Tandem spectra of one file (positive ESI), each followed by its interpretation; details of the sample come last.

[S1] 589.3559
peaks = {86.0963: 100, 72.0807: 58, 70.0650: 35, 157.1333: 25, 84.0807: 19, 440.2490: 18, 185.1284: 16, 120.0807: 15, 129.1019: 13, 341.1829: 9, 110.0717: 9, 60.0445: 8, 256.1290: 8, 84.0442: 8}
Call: Small ions: 157.1333 C8H17N2O+, 129.1019 C6H13N2O+, 120.0807 C8H10N+, 86.0963 C5H12N+, 84.0807 C5H10N+, 84.0442 C4H6NO+, 72.0807 C4H10N+, 70.0650 C4H8N+, 60.0445 C2H6NO+. Often a marker: 120.0807 (phenylalanine immonium), 86.0963 (leucine or isoleucine immonium), 84.0807 (lysine or pipecolate immonium); isomers are possible. Elutes at 258 s.

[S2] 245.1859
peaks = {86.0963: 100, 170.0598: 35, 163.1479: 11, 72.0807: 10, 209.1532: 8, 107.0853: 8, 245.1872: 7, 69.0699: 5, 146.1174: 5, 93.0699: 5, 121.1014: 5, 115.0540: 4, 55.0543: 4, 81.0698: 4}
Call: Tentatively H-Leu-Ile-OH, CCC(C)C(NC(=O)C(N)CC(C)C)C(=O)O or a related isomer (C12H24N2O3, [M+H]+). Likely class: Carboxylic acids and derivatives. Estimated probability 0.55. Elutes at 270 s.
Assigned peaks: 69.0699 = C5H9+ | 72.0807 = C4H10N+ | 86.0963 = C5H12N+ | 93.0699 = C7H9+ | 107.0853 = C8H11+ | 121.1014 = C9H13+ | 146.1174 = C7H16NO2+ loss of C5H9NO | 245.1872 = C12H25N2O3+ (precursor)

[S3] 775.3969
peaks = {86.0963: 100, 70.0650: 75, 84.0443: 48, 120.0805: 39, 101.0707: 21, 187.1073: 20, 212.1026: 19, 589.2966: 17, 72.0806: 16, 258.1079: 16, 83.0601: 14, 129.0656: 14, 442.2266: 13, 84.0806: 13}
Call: C36H55N8O11+; most likely C36H54N8O11 as [M+H]+. No structure assigned. Likely class: Polypeptides. Estimated probability 0.89. Elutes at 271 s.
Assigned peaks: 70.0650 = C4H8N+ | 72.0806 = C4H10N+ | 83.0601 = C4H7N2+ | 84.0443 = C4H6NO+ | 84.0806 = C5H10N+ | 86.0963 = C5H12N+ | 101.0707 = C4H9N2O+ | 120.0805 = C8H10N+ | 129.0656 = C5H9N2O2+ | 187.1073 = C8H15N2O3+ | 212.1026 = C9H14N3O3+ | 258.1079 = C10H16N3O5+ | 589.2966 = C28H41N6O8+
Candidates for C36H54N8O11 [M+H]+, with the chance of each: 0.11 CC(C)CC(NC(=O)C(CCC(=O)O)NC(=O)C(N)CCC(N)=O)C(=O)NC(C)C(=O)NC(Cc1ccccc1)C(=O)N1CCCC1C(=O)NC(C)C(=O)O (in silico) | 0.89 other

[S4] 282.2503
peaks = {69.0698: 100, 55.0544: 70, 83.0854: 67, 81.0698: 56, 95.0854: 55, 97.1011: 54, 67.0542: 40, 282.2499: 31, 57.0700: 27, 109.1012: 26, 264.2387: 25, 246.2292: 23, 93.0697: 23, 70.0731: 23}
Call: The ion is C18H33O2+. The selected precursor is its M+1 isotope peak. Estimated probability 0.98. Elutes at 354 s.

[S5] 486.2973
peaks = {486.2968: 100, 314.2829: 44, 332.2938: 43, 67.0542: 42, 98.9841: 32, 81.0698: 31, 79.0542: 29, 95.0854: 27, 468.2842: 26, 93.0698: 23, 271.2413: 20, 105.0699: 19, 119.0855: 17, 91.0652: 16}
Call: A weak lead: LPE O-20:5, C25H44NO6P, [M+H]+. Estimated probability 0.64. Elutes at 427 s.
Assigned peaks: 67.0542 = C5H7+ | 79.0542 = C6H7+ | 81.0698 = C6H9+ | 93.0698 = C7H9+ | 95.0854 = C7H11+ | 98.9841 = H4O4P+ | 105.0699 = C8H9+ | 119.0855 = C9H11+ | 271.2413 = C20H31+ | 314.2829 = C22H36N+ | 332.2938 = C22H38NO+ | 486.2968 = C25H45NO6P+ (precursor)

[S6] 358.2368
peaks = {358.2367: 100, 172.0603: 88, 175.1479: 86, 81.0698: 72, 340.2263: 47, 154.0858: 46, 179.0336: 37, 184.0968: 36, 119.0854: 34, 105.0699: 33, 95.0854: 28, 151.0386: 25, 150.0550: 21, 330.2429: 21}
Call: C22H32NO3+; most likely C22H31NO3 as [M+H]+. No structure assigned. Estimated probability 0.70. Elutes at 515 s.
Assigned peaks: 81.0698 = C6H9+ | 95.0854 = C7H11+ | 105.0699 = C8H9+ | 119.0854 = C9H11+ | 150.0550 = C8H8NO2+ | 151.0386 = C8H7O3+ | 154.0858 = C8H12NO2+ | 175.1479 = C13H19+ | 184.0968 = C9H14NO3+ | 330.2429 = C21H32NO2+ loss of CO | 340.2263 = C22H30NO2+ loss of H2O | 358.2367 = C22H32NO3+ (precursor)

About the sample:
Organism: Mus musculus
Mass spectrometer: Q Exactive
Genotype: heterozygous Baat knockout
Extract: 70% methanol
Material: feces
Dataset: BAAT knockout mouse metabolome
Accession: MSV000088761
